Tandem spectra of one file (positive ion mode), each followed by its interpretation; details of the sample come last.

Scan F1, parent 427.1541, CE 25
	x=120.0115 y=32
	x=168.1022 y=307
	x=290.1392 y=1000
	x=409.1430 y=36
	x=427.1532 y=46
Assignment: Formula candidates: C19H27N2O7S+ 0.83. Top candidate: [M+H]+ of C19H26N2O7S. Assuming C19H27N2O7S+: peaks explained: 290.1392 C16H20NO4+, 168.1022 C9H14NO2+. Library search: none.

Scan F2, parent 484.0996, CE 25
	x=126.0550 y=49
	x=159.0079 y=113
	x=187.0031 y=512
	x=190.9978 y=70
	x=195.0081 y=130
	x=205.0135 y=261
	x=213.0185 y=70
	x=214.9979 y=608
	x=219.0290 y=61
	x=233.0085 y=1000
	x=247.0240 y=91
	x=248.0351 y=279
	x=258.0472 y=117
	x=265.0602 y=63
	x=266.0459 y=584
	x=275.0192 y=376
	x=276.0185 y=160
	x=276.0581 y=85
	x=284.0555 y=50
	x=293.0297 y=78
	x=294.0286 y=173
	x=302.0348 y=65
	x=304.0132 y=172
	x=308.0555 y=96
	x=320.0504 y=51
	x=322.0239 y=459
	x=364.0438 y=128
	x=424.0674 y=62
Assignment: Reads as metal adduct ion.

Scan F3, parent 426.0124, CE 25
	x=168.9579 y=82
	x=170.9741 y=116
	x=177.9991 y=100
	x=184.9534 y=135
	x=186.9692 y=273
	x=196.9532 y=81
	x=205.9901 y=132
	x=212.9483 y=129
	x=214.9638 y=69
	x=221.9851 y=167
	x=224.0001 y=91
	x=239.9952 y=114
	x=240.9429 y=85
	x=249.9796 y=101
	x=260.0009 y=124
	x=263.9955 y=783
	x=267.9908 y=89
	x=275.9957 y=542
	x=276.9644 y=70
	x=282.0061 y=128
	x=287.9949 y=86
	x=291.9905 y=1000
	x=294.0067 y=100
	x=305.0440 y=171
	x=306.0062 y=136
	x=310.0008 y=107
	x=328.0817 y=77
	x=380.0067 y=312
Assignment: Likely iron adduct ion: FeC15H16NO10+.

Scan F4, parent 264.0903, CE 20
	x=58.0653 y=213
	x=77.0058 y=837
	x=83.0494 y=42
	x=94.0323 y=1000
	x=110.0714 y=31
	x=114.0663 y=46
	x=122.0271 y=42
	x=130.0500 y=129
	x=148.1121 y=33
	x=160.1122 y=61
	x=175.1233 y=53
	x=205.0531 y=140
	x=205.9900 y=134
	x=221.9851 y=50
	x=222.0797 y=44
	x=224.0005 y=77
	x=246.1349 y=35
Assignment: Best ion formula, uncertain: C10H18NO5S+. Likely class: Carboxylic acids and derivatives.
Peaks: 58.0653 = C3H8N+; 77.0058 = C2H5OS+; 83.0494 = C5H7O+; 94.0323 = C2H8NOS+; 122.0271 = C3H8NO2S+; 130.0500 = C5H8NO3+; 205.0531 = C8H13O4S+; 222.0797 = C8H16NO4S+

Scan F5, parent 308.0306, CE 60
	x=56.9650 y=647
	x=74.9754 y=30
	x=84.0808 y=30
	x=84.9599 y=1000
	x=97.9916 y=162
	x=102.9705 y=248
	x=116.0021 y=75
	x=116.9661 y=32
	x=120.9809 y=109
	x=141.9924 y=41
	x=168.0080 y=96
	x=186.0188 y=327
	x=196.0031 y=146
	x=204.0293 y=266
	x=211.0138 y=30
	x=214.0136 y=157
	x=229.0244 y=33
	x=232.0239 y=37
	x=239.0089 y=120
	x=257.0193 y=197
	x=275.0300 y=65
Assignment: Reads as inorganic or metal-containing ion.

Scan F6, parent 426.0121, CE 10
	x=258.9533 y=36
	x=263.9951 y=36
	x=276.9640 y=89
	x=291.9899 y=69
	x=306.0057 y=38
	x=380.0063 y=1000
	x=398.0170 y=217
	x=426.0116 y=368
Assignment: Likely iron adduct ion: FeC15H16NO10+.

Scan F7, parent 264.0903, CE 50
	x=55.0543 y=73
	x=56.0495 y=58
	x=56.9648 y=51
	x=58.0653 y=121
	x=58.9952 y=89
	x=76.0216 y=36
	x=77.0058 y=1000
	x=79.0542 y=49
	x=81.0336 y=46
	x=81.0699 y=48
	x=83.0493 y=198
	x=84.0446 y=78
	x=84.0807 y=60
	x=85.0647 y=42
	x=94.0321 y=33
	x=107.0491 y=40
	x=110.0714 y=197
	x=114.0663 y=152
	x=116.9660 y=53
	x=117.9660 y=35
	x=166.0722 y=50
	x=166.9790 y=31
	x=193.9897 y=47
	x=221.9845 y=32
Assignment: Fragments with one fitting formula: 166.0722 C6H8N5O+, 110.0714 C5H8N3+, 84.0807 C5H10N+, 84.0446 C4H6NO+, 83.0493 C5H7O+, 58.0653 C3H8N+, 56.0495 C3H6N+, 55.0543 C4H7+. Possible markers: 110.0714 (histidine immonium). Formula candidates: C10H18NO5S+ 0.27. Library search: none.

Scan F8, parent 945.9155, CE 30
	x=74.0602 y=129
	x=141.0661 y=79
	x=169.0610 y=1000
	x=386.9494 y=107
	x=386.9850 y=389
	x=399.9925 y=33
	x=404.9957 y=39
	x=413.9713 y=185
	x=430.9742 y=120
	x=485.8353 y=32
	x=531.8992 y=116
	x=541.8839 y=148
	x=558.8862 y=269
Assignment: Fragments with one fitting formula: 169.0610 C7H9N2O3+, 141.0661 C6H9N2O2+, 74.0602 C3H8NO+. No confident formula. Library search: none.

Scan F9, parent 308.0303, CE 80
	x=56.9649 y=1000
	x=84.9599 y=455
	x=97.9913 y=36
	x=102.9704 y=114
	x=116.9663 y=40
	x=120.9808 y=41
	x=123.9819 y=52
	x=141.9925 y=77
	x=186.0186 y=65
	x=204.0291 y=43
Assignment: Reads as inorganic or metal-containing ion.

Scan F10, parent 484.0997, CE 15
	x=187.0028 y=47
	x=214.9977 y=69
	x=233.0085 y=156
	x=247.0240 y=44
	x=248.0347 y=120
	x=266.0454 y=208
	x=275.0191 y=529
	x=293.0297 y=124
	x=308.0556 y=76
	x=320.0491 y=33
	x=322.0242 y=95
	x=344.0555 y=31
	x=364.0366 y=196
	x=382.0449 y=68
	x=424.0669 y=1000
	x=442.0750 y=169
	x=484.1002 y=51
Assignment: Reads as metal adduct ion.

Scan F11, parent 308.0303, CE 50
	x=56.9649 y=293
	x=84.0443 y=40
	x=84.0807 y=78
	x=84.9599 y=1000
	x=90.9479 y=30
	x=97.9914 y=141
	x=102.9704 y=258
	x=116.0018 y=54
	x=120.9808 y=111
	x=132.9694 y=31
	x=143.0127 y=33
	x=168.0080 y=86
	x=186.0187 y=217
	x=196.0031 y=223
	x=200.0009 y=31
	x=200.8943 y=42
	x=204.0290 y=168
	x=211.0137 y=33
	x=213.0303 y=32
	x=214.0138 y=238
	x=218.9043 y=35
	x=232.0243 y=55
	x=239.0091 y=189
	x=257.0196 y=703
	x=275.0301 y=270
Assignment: Likely calcium adduct ion: CaC9H13N2O6Na+.

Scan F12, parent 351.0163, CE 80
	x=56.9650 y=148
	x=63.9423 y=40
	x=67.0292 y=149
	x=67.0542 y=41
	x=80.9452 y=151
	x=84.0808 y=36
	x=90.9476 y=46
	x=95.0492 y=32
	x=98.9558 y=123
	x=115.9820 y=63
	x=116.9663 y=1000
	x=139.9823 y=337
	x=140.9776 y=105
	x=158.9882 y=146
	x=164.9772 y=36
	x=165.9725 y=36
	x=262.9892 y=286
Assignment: Reads as inorganic or metal-containing ion.

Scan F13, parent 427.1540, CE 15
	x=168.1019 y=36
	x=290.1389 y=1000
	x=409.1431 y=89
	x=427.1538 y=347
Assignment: Formula candidates: C19H27N2O7S+ 0.83. Top candidate: [M+H]+ of C19H26N2O7S. Assuming C19H27N2O7S+: fragment formulas: 409.1431 C19H25N2O6S+, 290.1389 C16H20NO4+. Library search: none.

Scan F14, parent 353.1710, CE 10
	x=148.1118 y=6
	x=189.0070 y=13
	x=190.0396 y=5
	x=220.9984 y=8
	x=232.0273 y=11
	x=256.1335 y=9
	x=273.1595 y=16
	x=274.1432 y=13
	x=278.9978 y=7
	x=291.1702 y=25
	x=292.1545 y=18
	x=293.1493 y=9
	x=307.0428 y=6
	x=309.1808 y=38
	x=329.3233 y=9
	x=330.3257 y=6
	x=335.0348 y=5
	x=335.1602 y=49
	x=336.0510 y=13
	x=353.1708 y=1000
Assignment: Best ion formula, uncertain: C17H25N2O6+.
Peaks: 148.1118 = C10H14N+; 256.1335 = C16H18NO2+; 273.1595 = C16H21N2O2+; 291.1702 = C16H23N2O3+; 292.1545 = C16H22NO4+; 293.1493 = C15H21N2O4+; 309.1808 = C16H25N2O4+; 335.1602 = C17H23N2O5+; 353.1708 = C17H25N2O6+ precursor

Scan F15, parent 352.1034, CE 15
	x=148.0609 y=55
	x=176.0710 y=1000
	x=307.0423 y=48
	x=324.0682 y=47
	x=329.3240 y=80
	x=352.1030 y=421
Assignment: Best ion formula, uncertain: C16H18NO8+.
Peaks: 148.0609 = C5H10NO4+; 176.0710 = C10H10NO2+; 352.1030 = C16H18NO8+ precursor

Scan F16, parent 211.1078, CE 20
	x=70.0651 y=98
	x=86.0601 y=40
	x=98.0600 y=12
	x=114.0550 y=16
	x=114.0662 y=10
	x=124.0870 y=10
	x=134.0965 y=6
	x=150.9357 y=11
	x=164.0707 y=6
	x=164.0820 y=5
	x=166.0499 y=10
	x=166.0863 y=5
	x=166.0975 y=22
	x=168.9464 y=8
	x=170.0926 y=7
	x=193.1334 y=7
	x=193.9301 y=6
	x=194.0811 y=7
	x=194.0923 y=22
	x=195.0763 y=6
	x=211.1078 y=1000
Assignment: Tentatively Cyclic-Pro-hyp, O=C1C2CC(O)CN2C(=O)C2CCCN12 or a related isomer (C10H14N2O3, [M+H]+). Likely class: Carboxylic acids and derivatives.
Candidates for C10H14N2O3 [M+H]+, with the chance of each: Cyclic-Pro-hyp, O=C1C2CC(O)CN2C(=O)C2CCCN12 57%; something else 43%
Peaks: 70.0651 = C4H8N+; 86.0601 = C4H8NO+; 98.0600 = C5H8NO+; 114.0550 = C5H8NO2+; 134.0965 = C9H12N+; 164.0707 = C9H10NO2+; 166.0499 = C8H8NO3+; 166.0863 = C9H12NO2+; 194.0811 = C10H12NO3+; 195.0763 = C9H11N2O3+; 211.1078 = C10H15N2O3+ precursor

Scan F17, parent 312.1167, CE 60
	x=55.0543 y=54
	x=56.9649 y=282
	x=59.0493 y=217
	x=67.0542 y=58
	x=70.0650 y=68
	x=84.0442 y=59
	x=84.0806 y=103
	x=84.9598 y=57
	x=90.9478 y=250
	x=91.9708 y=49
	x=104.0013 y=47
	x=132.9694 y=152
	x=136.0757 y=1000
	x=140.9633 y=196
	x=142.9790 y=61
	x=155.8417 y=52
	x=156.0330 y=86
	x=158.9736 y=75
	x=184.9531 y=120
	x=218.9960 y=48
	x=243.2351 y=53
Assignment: C11H19N3NaO6+; most likely C11H19N3O6 as [M+Na]+. No structure assigned. A better scan would help confirm this.
Peaks: 55.0543 = C4H7+; 59.0493 = C3H7O+; 67.0542 = C5H7+; 70.0650 = C4H8N+; 84.0442 = C4H6NO+; 84.0806 = C5H10N+; 136.0757 = C8H10NO+

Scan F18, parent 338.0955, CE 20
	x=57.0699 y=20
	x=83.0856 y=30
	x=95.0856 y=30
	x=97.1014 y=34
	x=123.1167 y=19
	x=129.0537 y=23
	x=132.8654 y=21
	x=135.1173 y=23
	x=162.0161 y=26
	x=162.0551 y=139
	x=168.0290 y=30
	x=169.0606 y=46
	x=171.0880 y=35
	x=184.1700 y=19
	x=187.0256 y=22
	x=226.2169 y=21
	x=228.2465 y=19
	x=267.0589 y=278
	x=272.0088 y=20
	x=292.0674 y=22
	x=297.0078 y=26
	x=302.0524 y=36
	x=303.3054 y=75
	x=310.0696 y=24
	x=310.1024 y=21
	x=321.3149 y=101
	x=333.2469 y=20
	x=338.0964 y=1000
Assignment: Best ion formula, uncertain: C18H16N3O2S+. A better scan would help confirm this.

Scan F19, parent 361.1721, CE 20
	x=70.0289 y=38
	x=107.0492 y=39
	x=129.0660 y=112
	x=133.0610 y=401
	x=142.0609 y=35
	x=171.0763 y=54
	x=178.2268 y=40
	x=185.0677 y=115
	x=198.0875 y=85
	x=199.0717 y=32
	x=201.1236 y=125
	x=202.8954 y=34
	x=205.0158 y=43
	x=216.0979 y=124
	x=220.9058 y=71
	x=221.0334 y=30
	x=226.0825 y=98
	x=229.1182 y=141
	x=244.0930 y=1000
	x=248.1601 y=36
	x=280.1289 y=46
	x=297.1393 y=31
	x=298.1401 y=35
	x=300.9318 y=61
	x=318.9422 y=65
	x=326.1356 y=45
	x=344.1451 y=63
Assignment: Tentatively Asp-Gln-Val, CC(C)C(NC(=O)C(CCC(N)=O)NC(=O)C(N)CC(=O)O)C(=O)O or a related isomer (C14H24N4O7, [M+H]+).
Candidates for C14H24N4O7 [M+H]+, with the chance of each: Asp-Gln-Val, CC(C)C(NC(=O)C(CCC(N)=O)NC(=O)C(N)CC(=O)O)C(=O)O 34%; Gln-Asp-Val, CC(C)C(NC(=O)C(CC(=O)O)NC(=O)C(N)CCC(N)=O)C(=O)O 3%; something else 63%
Peaks: 129.0660 = C5H9N2O2+; 133.0610 = C4H9N2O3+; 171.0763 = C7H11N2O3+; 185.0677 = C6H9N4O3+; 198.0875 = C8H12N3O3+; 201.1236 = C9H17N2O3+; 216.0979 = C8H14N3O4+; 226.0825 = C9H12N3O4+; 229.1182 = C10H17N2O4+; 244.0930 = C9H14N3O5+; 280.1289 = C13H18N3O4+; 326.1356 = C14H20N3O6+; 344.1451 = C14H22N3O7+

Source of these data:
Species named by the depositors: Homo sapiens
Dataset: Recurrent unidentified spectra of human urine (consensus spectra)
